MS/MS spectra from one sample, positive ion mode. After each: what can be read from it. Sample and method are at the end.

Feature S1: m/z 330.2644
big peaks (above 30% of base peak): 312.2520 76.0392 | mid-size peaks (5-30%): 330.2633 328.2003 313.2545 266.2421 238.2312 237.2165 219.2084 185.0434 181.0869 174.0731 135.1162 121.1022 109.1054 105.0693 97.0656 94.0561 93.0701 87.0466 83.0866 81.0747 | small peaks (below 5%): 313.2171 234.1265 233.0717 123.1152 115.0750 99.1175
Composition C18H36NO4+; not identified further. A better scan would help confirm this. tR 4.5 min.

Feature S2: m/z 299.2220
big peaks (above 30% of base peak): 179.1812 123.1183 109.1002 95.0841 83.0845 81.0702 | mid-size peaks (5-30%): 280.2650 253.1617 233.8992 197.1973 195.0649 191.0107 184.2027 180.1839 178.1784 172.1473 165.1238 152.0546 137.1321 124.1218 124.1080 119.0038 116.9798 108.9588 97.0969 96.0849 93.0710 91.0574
Tentative composition C17H31O4+. A better scan would help confirm this. tR 4.6 min.

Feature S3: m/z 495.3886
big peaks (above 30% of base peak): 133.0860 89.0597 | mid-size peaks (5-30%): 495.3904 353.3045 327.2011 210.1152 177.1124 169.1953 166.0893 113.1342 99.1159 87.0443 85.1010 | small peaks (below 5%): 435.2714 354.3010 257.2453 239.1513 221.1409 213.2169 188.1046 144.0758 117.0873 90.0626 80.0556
Tentatively Dodecylheptaglycol, CCCCCCCCCCCCOCCOCCOCCOCCOCCOCCOCCO or a related isomer (C26H54O8, [M+H]+). Class: Organooxygen compounds. tR 4.7 min.
Peak formulas, by exact mass: 85.1010 C6H13+; 87.0443 C4H7O2+; 89.0597 C4H9O2+; 99.1159 C7H15+; 133.0860 C6H13O3+; 169.1953 C12H25+; 177.1124 C8H17O4+; 327.2011 C14H31O8+; 495.3904 C26H55O8+ precursor
Ranked candidates for C26H54O8 [M+H]+: Dodecylheptaglycol, CCCCCCCCCCCCOCCOCCOCCOCCOCCOCCOCCO, p=0.38; something else, p=0.62

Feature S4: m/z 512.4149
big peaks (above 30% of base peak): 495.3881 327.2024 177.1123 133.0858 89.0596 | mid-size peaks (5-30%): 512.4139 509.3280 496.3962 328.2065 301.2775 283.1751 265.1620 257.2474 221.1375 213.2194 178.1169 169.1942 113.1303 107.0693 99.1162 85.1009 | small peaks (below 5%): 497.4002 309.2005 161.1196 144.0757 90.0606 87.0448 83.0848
Tentatively Dodecylheptaglycol, CCCCCCCCCCCCOCCOCCOCCOCCOCCOCCOCCO or a related isomer (C26H54O8, [M+NH4]+). Class: Organooxygen compounds. tR 4.7 min.
Peak formulas, by exact mass: 83.0848 C6H11+; 85.1009 C6H13+; 89.0596 C4H9O2+; 99.1162 C7H15+; 107.0693 C4H11O3+; 133.0858 C6H13O3+; 169.1942 C12H25+; 177.1123 C8H17O4+; 221.1375 C10H21O5+; 257.2474 C16H33O2+; 283.1751 C12H27O7+; 495.3881 C26H55O8+ loss of NH3; 512.4139 C26H58NO8+ precursor
Ranked candidates for C26H54O8 [M+NH4]+: Dodecylheptaglycol, CCCCCCCCCCCCOCCOCCOCCOCCOCCOCCOCCO, p=0.68; something else, p=0.32

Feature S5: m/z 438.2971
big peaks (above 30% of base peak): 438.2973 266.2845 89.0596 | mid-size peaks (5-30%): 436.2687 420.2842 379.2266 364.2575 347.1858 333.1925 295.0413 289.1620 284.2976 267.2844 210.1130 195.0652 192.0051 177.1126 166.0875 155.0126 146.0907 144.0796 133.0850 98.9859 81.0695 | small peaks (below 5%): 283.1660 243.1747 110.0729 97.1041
Likely the lipid LPE O-16:1 (C21H44NO6P, [M+H]+). tR 4.5 min.
Peak formulas, by exact mass: 81.0695 C6H9+; 210.1130 C11H16NO3+; 266.2845 C18H36N+; 283.1660 C12H28O5P+; 438.2973 C21H45NO6P+ precursor

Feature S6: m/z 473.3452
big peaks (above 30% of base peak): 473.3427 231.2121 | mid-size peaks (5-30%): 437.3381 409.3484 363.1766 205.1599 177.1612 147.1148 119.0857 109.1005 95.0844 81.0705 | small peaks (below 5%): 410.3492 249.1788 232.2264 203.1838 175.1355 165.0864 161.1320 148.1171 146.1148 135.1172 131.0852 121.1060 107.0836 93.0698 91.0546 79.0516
Composition C24H50NaO7+; not identified further. This ion alone may not settle the call. tR 4.8 min.

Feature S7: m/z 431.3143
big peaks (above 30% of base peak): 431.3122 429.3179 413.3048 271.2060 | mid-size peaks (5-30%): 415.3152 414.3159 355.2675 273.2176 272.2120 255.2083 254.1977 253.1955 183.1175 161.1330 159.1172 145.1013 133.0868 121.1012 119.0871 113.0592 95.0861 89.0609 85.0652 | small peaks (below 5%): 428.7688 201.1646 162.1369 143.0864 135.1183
Losses from the precursor: H2O to 413.3048. By mass alone: 159.1172 C12H15+, 145.1013 C11H13+, 121.1012 C9H13+, 113.0592 C6H9O2+, 85.0652 C5H9O+. No formula scored well. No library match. tR 4.8 min.

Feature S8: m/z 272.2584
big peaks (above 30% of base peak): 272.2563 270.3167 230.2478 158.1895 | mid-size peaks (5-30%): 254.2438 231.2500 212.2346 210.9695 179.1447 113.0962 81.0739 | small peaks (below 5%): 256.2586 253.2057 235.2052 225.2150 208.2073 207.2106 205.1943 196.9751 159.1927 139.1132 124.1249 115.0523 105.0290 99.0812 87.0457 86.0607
Losses from the precursor: C2H2O to 230.2478. By mass alone: 113.0962 C7H13O+. No formula scored well. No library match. tR 4.5 min.

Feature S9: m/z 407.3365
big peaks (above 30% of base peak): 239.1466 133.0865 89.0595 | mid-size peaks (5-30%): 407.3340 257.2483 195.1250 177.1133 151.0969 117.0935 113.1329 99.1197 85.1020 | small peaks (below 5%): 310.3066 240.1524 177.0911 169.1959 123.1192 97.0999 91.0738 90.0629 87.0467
Tentatively Laureth-5, CCCCCCCCCCCCOCCOCCOCCOCCOCCO or a related isomer (C22H46O6, [M+H]+). A better scan would help confirm this. tR 4.8 min.
Peak formulas, by exact mass: 85.1020 C6H13+; 113.1329 C8H17+; 151.0969 C6H15O4+; 169.1959 C12H25+; 257.2483 C16H33O2+; 407.3340 C22H47O6+ precursor
Ranked candidates for C22H46O6 [M+H]+: Laureth-5, CCCCCCCCCCCCOCCOCCOCCOCCOCCO, p=0.38; CCCCCCCCC(C)CCOCCOCCOCCOCCOCCO, p=0.05; CCC(CC)CCCCCCCOCCOCCOCCOCCOCCO, p=0.04; CCCC(C)CCCCCCCOCCOCCOCCOCCOCCO, p=0.04; CCCCCCCCCC(C)COCCOCCOCCOCCOCCO, p=0.03; something else, p=0.46

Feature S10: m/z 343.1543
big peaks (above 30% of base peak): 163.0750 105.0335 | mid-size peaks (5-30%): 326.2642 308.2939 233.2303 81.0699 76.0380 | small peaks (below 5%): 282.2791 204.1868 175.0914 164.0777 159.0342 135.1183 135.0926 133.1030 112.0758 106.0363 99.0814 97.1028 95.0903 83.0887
Tentatively Di(propylene glycol) dibenzoate, CC(COCC(C)OC(=O)c1ccccc1)OC(=O)c1ccccc1 (C20H22O5, [M+H]+). Class: Benzene and substituted derivatives. A better scan would help confirm this. tR 4.7 min.
Peak formulas, by exact mass: 81.0699 C6H9+; 105.0335 C7H5O+; 163.0750 C10H11O2+
Ranked candidates for C20H22O5 [M+H]+: Di(propylene glycol) dibenzoate, CC(COCC(C)OC(=O)c1ccccc1)OC(=O)c1ccccc1, p=0.57; 2-(2-benzoyloxypropoxy)propyl benzoate, CC(COC(=O)c1ccccc1)OCC(C)OC(=O)c1ccccc1, p=0.10; 3-(3-benzoyloxypropoxy)propyl benzoate, O=C(OCCCOCCCOC(=O)c1ccccc1)c1ccccc1, p=0.09; 2-(1-benzoyloxypropan-2-yloxy)propyl benzoate, CC(COC(=O)c1ccccc1)OC(C)COC(=O)c1ccccc1, p=0.08; something else, p=0.16

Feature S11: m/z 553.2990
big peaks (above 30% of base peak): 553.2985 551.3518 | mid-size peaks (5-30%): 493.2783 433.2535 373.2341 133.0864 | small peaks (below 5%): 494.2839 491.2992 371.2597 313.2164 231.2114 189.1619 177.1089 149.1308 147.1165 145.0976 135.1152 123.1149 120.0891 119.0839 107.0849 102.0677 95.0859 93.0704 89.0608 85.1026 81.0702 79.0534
Losses from the precursor: C2H4O2 to 493.2783. By mass alone: 145.0976 C6H13N2O2+, 133.0864 C6H13O3+, 107.0849 C8H11+, 95.0859 C7H11+, 93.0704 C7H9+, 81.0702 C6H9+. Possible markers: 133.0864 (polyethylene glycol unit). No formula scored well. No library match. tR 4.5 min.

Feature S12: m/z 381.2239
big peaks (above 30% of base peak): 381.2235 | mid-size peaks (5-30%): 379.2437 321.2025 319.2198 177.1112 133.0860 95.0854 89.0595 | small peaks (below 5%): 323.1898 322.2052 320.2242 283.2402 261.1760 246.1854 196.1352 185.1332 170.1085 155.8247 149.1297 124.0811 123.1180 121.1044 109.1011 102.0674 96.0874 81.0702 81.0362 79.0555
Tentative composition C19H34NaO6+. A better scan would help confirm this. tR 4.5 min.
Peak formulas, by exact mass: 81.0702 C6H9+; 89.0595 C4H9O2+; 95.0854 C7H11+; 109.1011 C8H13+; 133.0860 C6H13O3+; 177.1112 C8H17O4+; 185.1332 C14H17+; 321.2025 C17H30NaO4+ loss of C2H4O2; 381.2235 C19H34NaO6+ precursor

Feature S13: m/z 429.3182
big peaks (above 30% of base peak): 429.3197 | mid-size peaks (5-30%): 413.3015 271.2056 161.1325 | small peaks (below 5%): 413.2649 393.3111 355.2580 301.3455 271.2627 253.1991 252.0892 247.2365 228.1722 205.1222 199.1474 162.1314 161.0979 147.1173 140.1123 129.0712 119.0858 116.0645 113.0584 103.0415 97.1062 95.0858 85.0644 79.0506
Composition C22H46NaO6+; not identified further. This ion alone may not settle the call. tR 4.9 min.

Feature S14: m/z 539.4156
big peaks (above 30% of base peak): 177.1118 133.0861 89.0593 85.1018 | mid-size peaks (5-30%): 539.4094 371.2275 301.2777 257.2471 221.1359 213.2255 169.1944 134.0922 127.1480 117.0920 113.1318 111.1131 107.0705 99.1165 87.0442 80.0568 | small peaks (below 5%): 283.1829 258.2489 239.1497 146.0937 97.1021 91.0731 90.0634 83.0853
Ion C28H59O9+, likely [M+H]+ of C28H58O9; structure open. Class: Organooxygen compounds. tR 4.7 min.
Peak formulas, by exact mass: 83.0853 C6H11+; 85.1018 C6H13+; 87.0442 C4H7O2+; 89.0593 C4H9O2+; 97.1021 C7H13+; 99.1165 C7H15+; 107.0705 C4H11O3+; 113.1318 C8H17+; 127.1480 C9H19+; 133.0861 C6H13O3+; 169.1944 C12H25+; 177.1118 C8H17O4+; 239.1497 C10H23O6+; 257.2471 C16H33O2+; 371.2275 C16H35O9+; 539.4094 C28H59O9+ precursor
Ranked candidates for C28H58O9 [M+H]+: Octaethylene glycol monododecyl ether, CCCCCCCCCCCCOCCOCCOCCOCCOCCOCCOCCOCCO, p=0.47; CC(C)CC(C)CC(CC(C)C)OCCOCCOCCOCCOCCOCCOCCOCCO, p=0.05; something else, p=0.48

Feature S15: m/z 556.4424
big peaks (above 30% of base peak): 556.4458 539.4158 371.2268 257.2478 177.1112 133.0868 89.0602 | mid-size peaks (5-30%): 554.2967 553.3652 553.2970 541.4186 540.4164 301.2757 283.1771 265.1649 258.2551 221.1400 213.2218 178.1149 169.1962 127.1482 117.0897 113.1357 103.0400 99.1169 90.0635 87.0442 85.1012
Losses from the precursor: NH3 to 539.4158. By mass alone: 127.1482 C9H19+, 99.1169 C7H15+, 89.0602 C4H9O2+, 87.0442 C4H7O2+, 85.1012 C6H13+. Possible markers: 89.0602 (polyethylene glycol unit). No formula scored well. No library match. tR 4.7 min.

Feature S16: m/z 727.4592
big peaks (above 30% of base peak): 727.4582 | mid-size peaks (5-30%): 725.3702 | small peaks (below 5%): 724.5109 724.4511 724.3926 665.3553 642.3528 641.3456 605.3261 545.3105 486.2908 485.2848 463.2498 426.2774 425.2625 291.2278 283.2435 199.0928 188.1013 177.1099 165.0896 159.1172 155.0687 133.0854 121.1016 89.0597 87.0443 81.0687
Tentative composition C37H68NaO12+. This spectrum alone may not be enough to confirm it. tR 4.5 min.

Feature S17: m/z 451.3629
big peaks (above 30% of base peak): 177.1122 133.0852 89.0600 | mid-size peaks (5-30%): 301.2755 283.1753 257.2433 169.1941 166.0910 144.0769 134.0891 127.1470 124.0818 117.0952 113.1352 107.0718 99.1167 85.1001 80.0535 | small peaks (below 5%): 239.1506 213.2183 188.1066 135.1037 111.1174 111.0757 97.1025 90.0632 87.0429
Tentative composition C24H51O7+. This ion alone may not settle the call. tR 4.8 min.
Peak formulas, by exact mass: 99.1167 C7H15+; 169.1941 C12H25+; 283.1753 C12H27O7+

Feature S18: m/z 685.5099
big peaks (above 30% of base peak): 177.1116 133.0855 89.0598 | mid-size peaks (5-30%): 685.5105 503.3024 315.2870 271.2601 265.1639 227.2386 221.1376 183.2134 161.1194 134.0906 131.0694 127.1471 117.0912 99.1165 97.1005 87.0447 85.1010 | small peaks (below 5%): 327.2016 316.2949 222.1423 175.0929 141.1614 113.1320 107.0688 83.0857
Tentatively CCCCCCCCCCCCCOCCOCCOCCOCCOCCOCCOCCOCCOCCOCCOCCO or a related isomer (C35H72O12, [M+H]+). Class: Organooxygen compounds. tR 4.9 min.
Peak formulas, by exact mass: 85.1010 C6H13+; 87.0447 C4H7O2+; 89.0598 C4H9O2+; 97.1005 C7H13+; 99.1165 C7H15+; 117.0912 C6H13O2+; 127.1471 C9H19+; 131.0694 C6H11O3+; 133.0855 C6H13O3+; 177.1116 C8H17O4+; 221.1376 C10H21O5+; 265.1639 C12H25O6+; 327.2016 C14H31O8+; 685.5105 C35H73O12+ precursor
Ranked candidates for C35H72O12 [M+H]+: CCCCCCCCCCCCCOCCOCCOCCOCCOCCOCCOCCOCCOCCOCCOCCO, p=0.37; CC(C)CCCCCCCCCCOCCOCCOCCOCCOCCOCCOCCOCCOCCOCCOCCO, p=0.04; something else, p=0.59

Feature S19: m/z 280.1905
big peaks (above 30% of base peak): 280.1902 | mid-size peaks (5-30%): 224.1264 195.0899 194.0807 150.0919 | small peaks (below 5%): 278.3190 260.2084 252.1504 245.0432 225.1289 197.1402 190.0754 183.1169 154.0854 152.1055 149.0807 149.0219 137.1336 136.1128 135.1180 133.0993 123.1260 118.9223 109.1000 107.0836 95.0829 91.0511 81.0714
Ion C16H26NO3+, likely [M+H]+ of C16H25NO3; structure open. tR 4.4 min.

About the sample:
Organism or sample type: Homo sapiens
Acquired on: maXis
Study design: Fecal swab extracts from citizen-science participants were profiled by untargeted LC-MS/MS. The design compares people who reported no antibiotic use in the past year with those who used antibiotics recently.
Method: RP C18 LC-MS/MS positive, maXis qTOF
Extract: 90% ethanol
Material: feces (swab extract)
Title: AMG 500 antibiotics 09222016
Keywords: Fecal, American Gut, antibiotic
Accession: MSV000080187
